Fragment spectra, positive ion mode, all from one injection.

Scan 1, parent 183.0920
183.092:100[precursor] 168.068:3[C11H8N2+•] 164.017:4 151.047:3 142.065:5[C10H8N+] 142.042:2 115.055:20[C9H7+] 91.054:8[C7H7+]
Annotation: Likely Harman, Cc1nccc2c1[nH]c1ccccc12 (C12H10N2, [M+H]+). Class: Harmala alkaloids. Confidence 0.90. RT = 3.9 min.
Candidates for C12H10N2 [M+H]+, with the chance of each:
Harman, Cc1nccc2c1[nH]c1ccccc12 (90%)
other (10%)

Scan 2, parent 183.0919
183.093:100[precursor] 168.069:4[C11H8N2+•] 164.017:3 142.066:5[C10H8N+] 138.129:2 115.055:19[C9H7+] 91.054:3[C7H7+]
Annotation: Likely Harman, Cc1nccc2c1[nH]c1ccccc12 (C12H10N2, [M+H]+). Confidence 0.89. RT = 3.9 min.
Candidates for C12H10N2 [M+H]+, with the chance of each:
Harman, Cc1nccc2c1[nH]c1ccccc12 (89%)
other (11%)

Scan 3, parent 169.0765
169.077:100[precursor] 142.065:4[C10H8N+] 115.055:13[C9H7+]
Annotation: Tentatively Norharman, c1ccc2c(c1)[nH]c1cnccc12 (C11H8N2, [M+H]+). Confidence 0.54. RT = 3.6 min.
Candidates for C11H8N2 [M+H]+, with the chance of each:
Norharman, c1ccc2c(c1)[nH]c1cnccc12 (54%)
5-Carboline, c1ccc2c(c1)[nH]c1ccncc12 (4%)
other (42%)

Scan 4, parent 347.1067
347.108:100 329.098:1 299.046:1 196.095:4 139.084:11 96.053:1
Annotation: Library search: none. Formula candidates: C11H20N2NaO9+ 0.87. The first would be C11H20N2O9 as [M+Na]+. Assuming C11H20N2NaO9+: assigned ions: 196.095 C8H15NNaO3+, 139.084 C5H12N2NaO+. Neutral losses: H2O to 329.098. RT = 4.6 min

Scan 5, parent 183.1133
183.113:23[precursor] 168.068:3 156.123:9 155.119:100[C8H15N2O+] 138.128:3 128.127:5 127.124:39[C7H15N2+] 115.055:9 112.063:11 100.113:3 99.055:10[C4H7N2O+] 98.096:7[C6H12N+] 86.097:12[C5H12N+] 84.080:4
Annotation: C9H15N2O2+; most likely C9H14N2O2 as [M+H]+. No structure assigned. Confidence 0.79. RT = 3.4 min.
Candidates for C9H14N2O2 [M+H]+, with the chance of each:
Cyclo(dehydroala-Leu), C=C1NC(=O)C(CC(C)C)NC1=O (25%)
Brevibactin B, CC=C1NC(=O)C(C(C)C)NC1=O (4%)
other (71%)

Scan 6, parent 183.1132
183.113:24[precursor] 156.122:10 155.118:100[C8H15N2O+] 138.128:2 138.092:2 128.125:4 127.123:38[C7H15N2+] 115.054:4 112.063:12 100.112:3 99.055:10[C4H7N2O+] 98.097:5[C6H12N+] 86.096:11[C5H12N+] 84.081:3
Annotation: C9H15N2O2+; most likely C9H14N2O2 as [M+H]+. No structure assigned. Confidence 0.78. RT = 3.5 min.
Candidates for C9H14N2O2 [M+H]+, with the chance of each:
Cyclo(dehydroala-Leu), C=C1NC(=O)C(CC(C)C)NC1=O (25%)
Brevibactin B, CC=C1NC(=O)C(C(C)C)NC1=O (4%)
other (71%)

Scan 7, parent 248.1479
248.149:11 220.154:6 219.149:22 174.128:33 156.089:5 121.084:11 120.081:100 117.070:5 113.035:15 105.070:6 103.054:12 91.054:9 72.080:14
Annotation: Ion formula probably C14H19N2O2+. What was isolated is the M+1 isotope of that ion. Confidence 0.67. RT = 5.4 min

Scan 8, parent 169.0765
169.076:100[precursor] 142.066:5[C10H8N+] 115.054:14[C9H7+]
Annotation: Tentatively Norharman, c1ccc2c(c1)[nH]c1cnccc12 (C11H8N2, [M+H]+). Confidence 0.54. RT = 3.8 min.
Candidates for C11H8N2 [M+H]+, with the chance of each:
Norharman, c1ccc2c(c1)[nH]c1cnccc12 (54%)
5-Carboline, c1ccc2c(c1)[nH]c1ccncc12 (4%)
other (42%)

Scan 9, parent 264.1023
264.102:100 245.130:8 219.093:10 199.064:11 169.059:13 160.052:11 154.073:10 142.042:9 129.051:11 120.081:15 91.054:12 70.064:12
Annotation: Ion formula probably C17H14NO2+. A better scan would help confirm this. RT = 4.4 min

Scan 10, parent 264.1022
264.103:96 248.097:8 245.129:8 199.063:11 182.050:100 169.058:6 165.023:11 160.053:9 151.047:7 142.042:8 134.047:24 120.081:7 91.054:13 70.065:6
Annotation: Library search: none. No confident formula. Small ions: 134.047 C5H4N5+, 91.054 C7H7+, 70.065 C4H8N+. RT = 4.6 min

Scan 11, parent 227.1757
227.176:100[precursor] 214.057:5 199.182:14 182.155:14[C11H20NO+] 154.160:17[C10H20N+] 114.092:19[C6H12NO+] 98.097:4[C6H12N+] 86.096:56[C5H12N+] 72.043:7
Annotation: Tentatively Cyclo(L-leucyl-leucyl), CC(C)CC1NC(=O)C(CC(C)C)NC1=O or a related isomer (C12H22N2O2, [M+H]+). Class: Carboxylic acids and derivatives. Confidence 0.51. RT = 5.8 min.
Candidates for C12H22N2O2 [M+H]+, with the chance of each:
Cyclo(L-leucyl-leucyl), CC(C)CC1NC(=O)C(CC(C)C)NC1=O (51%)
Cyclo-(Leu-Ile), CCC(C)C1N=C(O)C(CC(C)C)N=C1O (4%)
other (45%)

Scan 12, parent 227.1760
227.176:100[precursor] 199.181:18[C11H23N2O+] 182.155:15[C11H20NO+] 154.160:26[C10H20N+] 114.091:15[C6H12NO+] 98.097:6[C6H12N+] 87.099:4 86.096:77[C5H12N+] 72.044:8[C3H6NO+] 69.069:4[C5H9+]
Annotation: Tentatively Cyclo(L-leucyl-leucyl), CC(C)CC1NC(=O)C(CC(C)C)NC1=O or a related isomer (C12H22N2O2, [M+H]+). Confidence 0.52. RT = 5.6 min.
Candidates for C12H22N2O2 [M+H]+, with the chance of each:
Cyclo(L-leucyl-leucyl), CC(C)CC1NC(=O)C(CC(C)C)NC1=O (52%)
Cyclo-(Leu-Ile), CCC(C)C1N=C(O)C(CC(C)C)N=C1O (4%)
other (44%)

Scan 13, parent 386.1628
319.098:8[C21H11N4+] 301.086:16[C18H11N3O2+•] 283.076:20 265.106:5 264.102:100[C17H14NO2+] 245.129:13 228.084:5 151.046:4 120.081:9[C8H10N+]
Annotation: Ion formula probably C22H20N5O2+. May be an in-source fragment. Confidence 0.57. RT = 4.5 min

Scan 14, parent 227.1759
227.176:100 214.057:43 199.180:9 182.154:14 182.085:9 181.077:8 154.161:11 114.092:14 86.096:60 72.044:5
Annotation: Ion formula C12H23N2O2+; adduct and structure open. A better scan would help confirm this. RT = 5.9 min

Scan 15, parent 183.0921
183.093:100[precursor] 168.068:7[C11H8N2+•] 164.017:3 151.047:3 142.066:5[C10H8N+] 115.054:18[C9H7+] 91.054:8[C7H7+]
Annotation: Likely Harman, Cc1nccc2c1[nH]c1ccccc12 (C12H10N2, [M+H]+). Confidence 0.89. RT = 3.9 min.
Candidates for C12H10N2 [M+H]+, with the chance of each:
Harman, Cc1nccc2c1[nH]c1ccccc12 (89%)
other (11%)

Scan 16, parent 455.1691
246.132:2 245.128:12[C14H17N2O2+] 240.083:11 239.079:100[C12H12N2NaO2+] 211.143:3 120.081:2
Annotation: Ion formula probably C24H24N4NaO4+. Confidence 0.58. RT = 4.6 min

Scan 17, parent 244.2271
244.229:17[precursor] 199.226:12 198.222:100[C13H28N+] 154.075:4 120.081:9 98.060:3 83.086:6[C6H11+] 70.064:4 69.068:3
Annotation: C14H30NO2+; most likely C14H29NO2 as [M+H]+. No structure assigned. Confidence 0.86. RT = 9.3 min.
Candidates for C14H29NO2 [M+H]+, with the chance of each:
2-Amino-tetradecanoic acid, CCCCCCCCCCCCC(N)C(=O)O (45%)
CC(C)CCCCCCCCCC(N)C(=O)O (in silico) (6%)
other (49%)

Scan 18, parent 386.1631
319.097:7 301.089:14 283.076:18 265.105:5 264.103:100[C17H14NO2+] 245.129:10 228.083:6 120.080:7
Annotation: Ion formula probably C22H20N5O2+. May be an in-source fragment. Confidence 0.64. RT = 4.5 min

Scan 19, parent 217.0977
217.100:18[precursor] 175.087:64[C10H11N2O+] 172.113:17 164.057:20 158.061:25[C10H8NO+ from *CC(=O)c1c[nH]c2ccccc12] 157.077:64[C10H9N2+] 152.057:24 131.068:10 130.065:100[C9H8N+ indolylmethyl (quinolinium)] 120.081:6[C8H10N+] 118.065:61[C8H8N+ from *c1c[nH]c2ccccc12] 105.070:6[C8H9+] 103.054:6[C8H7+] 100.039:71[C4H6NO2+ from *C(=O)CNC(C)=O]
Annotation: Likely N-Acetyl-beta-oxotryptamine, CC(=O)NCC(=O)c1c[nH]c2ccccc12 (C12H12N2O2, [M+H]+). Confidence 0.71. RT = 4.6 min.
Candidates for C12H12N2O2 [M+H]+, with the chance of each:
N-Acetyl-beta-oxotryptamine, CC(=O)NCC(=O)c1c[nH]c2ccccc12 (71%)
N-[(1S)-1-(1H-indol-3-yl)-2-oxoethyl]acetamide, CC(=O)NC(C=O)c1c[nH]c2ccccc12 (4%)
other (25%)

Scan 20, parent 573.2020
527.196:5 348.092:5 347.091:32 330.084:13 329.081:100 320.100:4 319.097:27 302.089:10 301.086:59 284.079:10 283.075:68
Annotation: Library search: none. Formula candidates: C27H33N4O8S+ 0.23. RT = 4.4 min

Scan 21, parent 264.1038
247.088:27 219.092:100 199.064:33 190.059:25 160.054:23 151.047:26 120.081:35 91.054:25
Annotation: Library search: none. No confident formula. Small ions: 91.054 C7H7+. Often a marker: 91.054 (benzyl or tropylium); isomers are possible. RT = 4.1 min

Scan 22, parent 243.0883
243.089:100[precursor] 216.077:8[C11H10N3O2+] 199.070:8 198.067:52[C11H8N3O+] 197.129:72 173.090:8 172.088:54[C10H10N3+] 170.072:16[C10H8N3+] 169.135:11 154.074:6 145.077:13[C9H9N2+] 141.103:15 120.081:12 84.044:7[C4H6NO+]
Annotation: [M+H]+ of C12H10N4O2: lumichrome, Cc1cc2nc3[nH]c(=O)[nH]c(=O)c3nc2cc1C. Confidence 0.95. RT = 5.2 min.
Candidates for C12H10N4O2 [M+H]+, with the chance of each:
lumichrome, Cc1cc2nc3[nH]c(=O)[nH]c(=O)c3nc2cc1C (95%)
other (5%)

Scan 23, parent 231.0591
231.059:12[precursor] 145.048:7 144.045:100[C9H6NO+] 116.049:5[C8H6N+] 88.021:15[C3H6NS+]
Annotation: Tentatively 3-(4,5-dihydro-1,3-thiazole-2-carbonyl)-1H-indole, O=C(C1=NCCS1)c1c[nH]c2ccccc12 (C12H10N2OS, [M+H]+). Confidence 0.56. RT = 7.5 min.
Candidates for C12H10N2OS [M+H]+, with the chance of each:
3-(4,5-dihydro-1,3-thiazole-2-carbonyl)-1H-indole, O=C(C1=NCCS1)c1c[nH]c2ccccc12 (56%)
other (44%)

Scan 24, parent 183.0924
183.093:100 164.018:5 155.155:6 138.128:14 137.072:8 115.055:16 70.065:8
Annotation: Tentatively Harman, Cc1nccc2c1[nH]c1ccccc12 (C12H10N2, [M+H]+). RT = 3.7 min

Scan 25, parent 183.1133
183.113:36[precursor] 181.097:7 156.121:16 155.118:100[C8H15N2O+] 127.123:37[C7H15N2+] 115.054:13 112.063:10 99.055:16[C4H7N2O+] 87.056:5[C3H7N2O+] 86.096:13[C5H12N+]
Annotation: C9H15N2O2+; most likely C9H14N2O2 as [M+H]+. No structure assigned. Confidence 0.78. RT = 3.2 min.
Candidates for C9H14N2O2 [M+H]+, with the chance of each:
Cyclo(dehydroala-Leu), C=C1NC(=O)C(CC(C)C)NC1=O (25%)
Brevibactin B, CC=C1NC(=O)C(C(C)C)NC1=O (4%)
other (71%)

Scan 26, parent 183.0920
183.092:100[precursor] 168.068:6[C11H8N2+•] 160.051:3 142.066:5[C10H8N+] 142.040:2 129.071:1[C10H9+] 116.057:3 115.054:23[C9H7+] 103.054:2[C8H7+] 91.053:7
Annotation: Likely Harman, Cc1nccc2c1[nH]c1ccccc12 (C12H10N2, [M+H]+). Class: Harmala alkaloids. Confidence 0.89. RT = 4.4 min.
Candidates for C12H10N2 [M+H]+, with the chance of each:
Harman, Cc1nccc2c1[nH]c1ccccc12 (89%)
other (11%)

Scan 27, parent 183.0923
183.092:100[precursor] 168.069:3[C11H8N2+•] 160.052:2 142.065:5[C10H8N+] 142.041:2 115.054:20[C9H7+] 91.054:10[C7H7+]
Annotation: Likely Harman, Cc1nccc2c1[nH]c1ccccc12 (C12H10N2, [M+H]+). Confidence 0.86. RT = 4.4 min.
Candidates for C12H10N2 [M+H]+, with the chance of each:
Harman, Cc1nccc2c1[nH]c1ccccc12 (86%)
other (14%)

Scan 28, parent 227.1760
227.176:100[precursor] 199.180:18[C11H23N2O+] 182.155:13[C11H20NO+] 154.159:21[C10H20N+] 126.092:4[C7H12NO+] 114.091:16[C6H12NO+] 113.034:5[C4H5N2O2+] 86.096:66[C5H12N+] 72.043:9 69.069:4
Annotation: Tentatively Cyclo(L-leucyl-leucyl), CC(C)CC1NC(=O)C(CC(C)C)NC1=O or a related isomer (C12H22N2O2, [M+H]+). Confidence 0.51. RT = 5.6 min.
Candidates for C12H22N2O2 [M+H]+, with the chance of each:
Cyclo(L-leucyl-leucyl), CC(C)CC1NC(=O)C(CC(C)C)NC1=O (51%)
Cyclo-(Leu-Ile), CCC(C)C1N=C(O)C(CC(C)C)N=C1O (4%)
other (45%)

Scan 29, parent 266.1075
266.108:63[precursor] 248.098:8 231.068:2 205.054:2 184.046:4 183.052:9 182.050:100[C6H8N5S+ from *Nc1nc(SC)nc2nc[nH]c12] 167.026:5 165.023:8[C6H5N4S+ from *c1nc(SC)nc2nc[nH]c12] 152.057:2 134.046:28[C5H4N5+]
Annotation: Likely CSc1nc(NCC=C(C)CO)c2[nH]cnc2n1 (C11H15N5OS, [M+H]+). Class: Imidazopyrimidines. Confidence 0.73. RT = 4.8 min.
Candidates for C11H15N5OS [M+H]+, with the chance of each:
CSc1nc(NCC=C(C)CO)c2[nH]cnc2n1 (73%)
other (27%)

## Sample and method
Sample origin: Burkholderia
Instrument: impact
Sample metadata: time: 48 h; extract: ethyl acetate; strain: Burkholderia thailandensis E264; medium: LB
Project: Burkholderia trimethoprim LB
Keywords: Burkholderia, Trimethoprim
Repository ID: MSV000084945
